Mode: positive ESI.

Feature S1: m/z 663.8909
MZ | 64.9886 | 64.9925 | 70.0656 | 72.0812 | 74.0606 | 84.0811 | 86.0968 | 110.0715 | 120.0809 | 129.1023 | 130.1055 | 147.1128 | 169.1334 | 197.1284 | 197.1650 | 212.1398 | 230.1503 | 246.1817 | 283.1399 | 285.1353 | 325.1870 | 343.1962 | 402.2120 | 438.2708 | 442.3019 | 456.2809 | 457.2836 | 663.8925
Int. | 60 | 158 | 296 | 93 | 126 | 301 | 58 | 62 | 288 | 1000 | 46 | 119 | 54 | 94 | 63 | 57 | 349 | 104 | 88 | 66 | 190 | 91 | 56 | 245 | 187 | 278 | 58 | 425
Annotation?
Fragments with one fitting formula: 147.1128 C6H15N2O2+, 129.1023 C6H13N2O+, 120.0809 C8H10N+, 110.0715 C5H8N3+, 86.0968 C5H12N+, 84.0811 C5H10N+, 74.0606 C3H8NO+, 72.0812 C4H10N+, 70.0656 C4H8N+. Elutes at 12.7 min.

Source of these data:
Organism or sample type: Pavona decussata
Instrument: ThermoTM Q-ExactiveTM mass spectrometer
Preparation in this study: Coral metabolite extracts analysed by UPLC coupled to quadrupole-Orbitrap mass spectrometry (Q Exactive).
Material: coral
Project: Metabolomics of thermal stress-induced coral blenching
